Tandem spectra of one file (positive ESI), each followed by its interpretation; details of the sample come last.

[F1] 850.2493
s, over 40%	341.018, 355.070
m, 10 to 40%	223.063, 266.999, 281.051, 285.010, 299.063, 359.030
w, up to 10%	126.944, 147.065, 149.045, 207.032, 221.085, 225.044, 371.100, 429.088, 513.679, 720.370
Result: Fragments with one fitting formula: 149.045 C5H9O5+, 147.065 C6H11O4+. Elutes at 15.7 min.

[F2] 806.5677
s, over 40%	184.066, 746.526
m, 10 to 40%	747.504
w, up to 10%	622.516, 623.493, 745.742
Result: Best ion formula, uncertain: C46H81NO8P+. This scan alone may not settle the call. Elutes at 17.4 min.

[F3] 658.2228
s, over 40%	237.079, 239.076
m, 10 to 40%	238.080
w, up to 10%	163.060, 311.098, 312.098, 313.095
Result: Tentative formulas, best first: C31H36N3O13+ (score 0.15, explains 97%). Elutes at 16.6 min.

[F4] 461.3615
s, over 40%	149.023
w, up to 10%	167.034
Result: [M+H]+ of C29H48O4; a weak lead is 1-O-decyl 2-O-(9-methyldecyl) benzene-1,2-dicarboxylate, CCCCCCCCCCOC(=O)c1ccccc1C(=O)OCCCCCCCCC(C)C or something close to it. Likely class: Benzene and substituted derivatives. (p = 0.52). Elutes at 15.9 min.
Peak assignments: 149.023 C8H5O3+; 167.034 C8H7O4+
Candidates for C29H48O4 [M+H]+, with the chance of each: 1-O-decyl 2-O-undecyl benzene-1,2-dicarboxylate, CCCCCCCCCCCOC(=O)c1ccccc1C(=O)OCCCCCCCCCC, p=0.25; CCCCCCCCCCCCCCOC(=O)c1ccccc1C(=O)OC(C(C)C)C(C)C, p=0.04; 2-O-heptan-2-yl 1-O-tetradecyl benzene-1,2-dicarboxylate, CCCCCCCCCCCCCCOC(=O)c1ccccc1C(=O)OC(C)CCCCC, p=0.03; 1-O-decyl 2-O-(9-methyldecyl) benzene-1,2-dicarboxylate, CCCCCCCCCCOC(=O)c1ccccc1C(=O)OCCCCCCCCC(C)C, p=0.03; something else, p=0.65

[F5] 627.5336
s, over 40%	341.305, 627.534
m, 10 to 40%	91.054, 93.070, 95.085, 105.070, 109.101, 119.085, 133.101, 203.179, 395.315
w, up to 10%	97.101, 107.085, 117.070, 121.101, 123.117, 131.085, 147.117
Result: Best ion formula, uncertain: C41H71O4+. Elutes at 16.7 min.
Peak assignments: 91.054 C7H7+; 93.070 C7H9+; 95.085 C7H11+; 97.101 C7H13+; 105.070 C8H9+; 107.085 C8H11+; 109.101 C8H13+; 117.070 C9H9+; 119.085 C9H11+; 121.101 C9H13+; 123.117 C9H15+; 131.085 C10H11+; 133.101 C10H13+; 147.117 C11H15+; 203.179 C15H23+; 341.305 C21H41O3+; 395.315 C24H43O4+; 627.534 C41H71O4+ (precursor)

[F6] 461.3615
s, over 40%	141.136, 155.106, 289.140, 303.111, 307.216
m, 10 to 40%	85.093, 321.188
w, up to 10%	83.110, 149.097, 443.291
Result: Composition C29H49O4+; not identified further. This scan alone may not settle the call. Some main peaks are unassigned, so the spectrum may be mixed. Elutes at 16.4 min.

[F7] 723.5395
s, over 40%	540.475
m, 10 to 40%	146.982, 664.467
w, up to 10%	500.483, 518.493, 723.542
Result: Tentatively the lipid SM 34:2;O2 (C39H77N2O6P, [M+Na]+). (p = 0.55). Elutes at 16.3 min.
Peak assignments: 146.982 C2H5NaO4P+; 664.467 C36H68NNaO6P+ loss of C3H9N; 723.542 C39H77N2NaO6P+ (precursor)

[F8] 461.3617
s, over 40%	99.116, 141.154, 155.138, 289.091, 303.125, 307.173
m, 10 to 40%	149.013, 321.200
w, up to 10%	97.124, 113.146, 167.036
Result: Composition C29H49O4+; not identified further. This scan alone may not settle the call. Some main peaks are unassigned, so the spectrum may be mixed. Elutes at 16.1 min.

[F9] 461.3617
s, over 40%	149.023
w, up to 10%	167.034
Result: [M+H]+ of C29H48O4; a weak lead is 1-O-decyl 2-O-(9-methyldecyl) benzene-1,2-dicarboxylate, CCCCCCCCCCOC(=O)c1ccccc1C(=O)OCCCCCCCCC(C)C or something close to it. Likely class: Benzene and substituted derivatives. (p = 0.52). Elutes at 16.1 min.
Peak assignments: 149.023 C8H5O3+
Candidates for C29H48O4 [M+H]+, with the chance of each: 1-O-decyl 2-O-undecyl benzene-1,2-dicarboxylate, CCCCCCCCCCCOC(=O)c1ccccc1C(=O)OCCCCCCCCCC, p=0.25; CCCCCCCCCCCCCCOC(=O)c1ccccc1C(=O)OC(C(C)C)C(C)C, p=0.04; 2-O-heptan-2-yl 1-O-tetradecyl benzene-1,2-dicarboxylate, CCCCCCCCCCCCCCOC(=O)c1ccccc1C(=O)OC(C)CCCCC, p=0.03; 1-O-decyl 2-O-(9-methyldecyl) benzene-1,2-dicarboxylate, CCCCCCCCCCOC(=O)c1ccccc1C(=O)OCCCCCCCCC(C)C, p=0.03; something else, p=0.65

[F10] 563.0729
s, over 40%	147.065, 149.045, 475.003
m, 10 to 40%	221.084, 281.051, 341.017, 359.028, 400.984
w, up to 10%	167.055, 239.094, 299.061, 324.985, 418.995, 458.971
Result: Reads as siloxane background ion. (p = 0.95). Elutes at 17.2 min.

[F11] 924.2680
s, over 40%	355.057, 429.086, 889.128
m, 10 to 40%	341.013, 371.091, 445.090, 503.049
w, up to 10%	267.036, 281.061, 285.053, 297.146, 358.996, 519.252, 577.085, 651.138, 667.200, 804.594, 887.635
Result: Reads as siloxane background ion. This scan alone may not settle the call. (p = 0.93). Elutes at 17.5 min.

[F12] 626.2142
s, over 40%	355.070
m, 10 to 40%	223.064, 266.999, 281.051, 285.010, 299.062, 341.018
w, up to 10%	149.045, 207.033, 225.043, 237.079, 259.267, 297.083, 359.028, 371.100, 429.088, 575.067
Result: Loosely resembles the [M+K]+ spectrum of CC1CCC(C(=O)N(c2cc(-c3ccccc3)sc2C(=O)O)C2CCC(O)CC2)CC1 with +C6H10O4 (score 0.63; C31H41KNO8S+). Elutes at 16.1 min.

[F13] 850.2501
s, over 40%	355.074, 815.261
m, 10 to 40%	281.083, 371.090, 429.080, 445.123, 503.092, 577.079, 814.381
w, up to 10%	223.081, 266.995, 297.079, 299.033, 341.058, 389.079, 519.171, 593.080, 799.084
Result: Reads as siloxane background ion. This scan alone may not settle the call. (p = 0.93). Elutes at 15.6 min.

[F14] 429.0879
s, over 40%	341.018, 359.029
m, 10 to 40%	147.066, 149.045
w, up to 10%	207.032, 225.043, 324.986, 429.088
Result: Reads as siloxane background ion. (p = 0.95). Elutes at 16.3 min.

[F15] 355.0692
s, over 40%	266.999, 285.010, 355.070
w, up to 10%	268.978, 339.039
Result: Reads as siloxane background ion. (p = 0.95). Elutes at 15.6 min.

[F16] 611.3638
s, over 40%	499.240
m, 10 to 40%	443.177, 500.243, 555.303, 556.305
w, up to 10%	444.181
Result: Best ion formula, uncertain: C40H52O3P+. Likely class: Benzene and substituted derivatives. (p = 0.66). Elutes at 16.3 min.
Peak assignments: 443.177 C28H28O3P+; 499.240 C32H36O3P+; 555.303 C36H44O3P+ loss of C4H8
Candidates for C40H51O3P [M+H]+, with the chance of each: CC(C)(C)c1ccc(OP(Oc2ccc(-c3ccccc3)cc2)Oc2ccc(C(C)(C)C)cc2C(C)(C)C)c(C(C)(C)C)c1 (in silico), p=0.10; something else, p=0.90

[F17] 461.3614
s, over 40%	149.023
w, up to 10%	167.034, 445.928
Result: [M+H]+ of C29H48O4; a weak lead is 1-O-decyl 2-O-(9-methyldecyl) benzene-1,2-dicarboxylate, CCCCCCCCCCOC(=O)c1ccccc1C(=O)OCCCCCCCCC(C)C or something close to it. Likely class: Benzene and substituted derivatives. (p = 0.52). Elutes at 16.7 min.
Peak assignments: 149.023 C8H5O3+
Candidates for C29H48O4 [M+H]+, with the chance of each: 1-O-decyl 2-O-undecyl benzene-1,2-dicarboxylate, CCCCCCCCCCCOC(=O)c1ccccc1C(=O)OCCCCCCCCCC, p=0.25; CCCCCCCCCCCCCCOC(=O)c1ccccc1C(=O)OC(C(C)C)C(C)C, p=0.04; 2-O-heptan-2-yl 1-O-tetradecyl benzene-1,2-dicarboxylate, CCCCCCCCCCCCCCOC(=O)c1ccccc1C(=O)OC(C)CCCCC, p=0.03; 1-O-decyl 2-O-(9-methyldecyl) benzene-1,2-dicarboxylate, CCCCCCCCCCOC(=O)c1ccccc1C(=O)OCCCCCCCCC(C)C, p=0.03; something else, p=0.65

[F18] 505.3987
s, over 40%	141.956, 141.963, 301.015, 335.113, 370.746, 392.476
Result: Reads as siloxane background ion. This scan alone may not settle the call. (p = 0.93). Elutes at 15.8 min.

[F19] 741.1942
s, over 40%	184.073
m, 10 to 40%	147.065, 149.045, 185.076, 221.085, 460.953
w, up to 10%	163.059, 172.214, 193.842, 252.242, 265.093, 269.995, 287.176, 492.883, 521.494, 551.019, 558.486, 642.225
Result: Fragments with one fitting formula: 149.045 C5H9O5+, 147.065 C6H11O4+. Elutes at 17.1 min.

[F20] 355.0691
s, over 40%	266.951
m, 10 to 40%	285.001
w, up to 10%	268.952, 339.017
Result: Reads as siloxane background ion. This scan alone may not settle the call. (p = 0.93). Elutes at 17.5 min.

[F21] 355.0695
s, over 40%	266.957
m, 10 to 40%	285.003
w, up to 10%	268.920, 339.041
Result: Reads as inorganic or metal-containing ion. (p = 0.65). Elutes at 17.0 min.

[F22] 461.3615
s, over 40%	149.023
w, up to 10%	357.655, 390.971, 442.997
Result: Best ion formula, uncertain: C29H49O4+. Likely class: Benzene and substituted derivatives. (p = 0.67). Elutes at 16.4 min.
Peak assignments: 149.023 C8H5O3+
Candidates for C29H48O4 [M+H]+, with the chance of each: 1-O-decyl 2-O-undecyl benzene-1,2-dicarboxylate, CCCCCCCCCCCOC(=O)c1ccccc1C(=O)OCCCCCCCCCC, p=0.18; 1-O-decyl 2-O-(9-methyldecyl) benzene-1,2-dicarboxylate, CCCCCCCCCCOC(=O)c1ccccc1C(=O)OCCCCCCCCC(C)C, p=0.08; 2-O-(8-methylnonyl) 1-O-undecyl benzene-1,2-dicarboxylate, CCCCCCCCCCCOC(=O)c1ccccc1C(=O)OCCCCCCCC(C)C, p=0.05; something else, p=0.69

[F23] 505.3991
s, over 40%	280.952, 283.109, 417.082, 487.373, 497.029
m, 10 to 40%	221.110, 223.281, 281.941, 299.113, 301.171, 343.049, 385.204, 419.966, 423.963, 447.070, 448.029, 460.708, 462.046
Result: Reads as siloxane background ion. This scan alone may not settle the call. (p = 0.93). Elutes at 15.5 min.

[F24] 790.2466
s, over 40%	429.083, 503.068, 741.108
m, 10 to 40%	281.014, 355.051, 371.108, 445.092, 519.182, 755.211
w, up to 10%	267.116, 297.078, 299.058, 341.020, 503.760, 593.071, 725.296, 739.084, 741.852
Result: Reads as siloxane background ion. This scan alone may not settle the call. (p = 0.93). Elutes at 17.1 min.

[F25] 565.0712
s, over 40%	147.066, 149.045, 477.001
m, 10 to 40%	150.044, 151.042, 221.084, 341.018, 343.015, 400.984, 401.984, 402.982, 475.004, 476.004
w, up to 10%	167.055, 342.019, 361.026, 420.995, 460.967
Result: Reads as siloxane background ion. (p = 0.95). Elutes at 17.3 min.

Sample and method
Organism: Homo sapiens
Extract: modified Folch chloroform/methanol
Method: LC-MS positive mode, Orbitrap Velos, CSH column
Material: plasma
Dataset: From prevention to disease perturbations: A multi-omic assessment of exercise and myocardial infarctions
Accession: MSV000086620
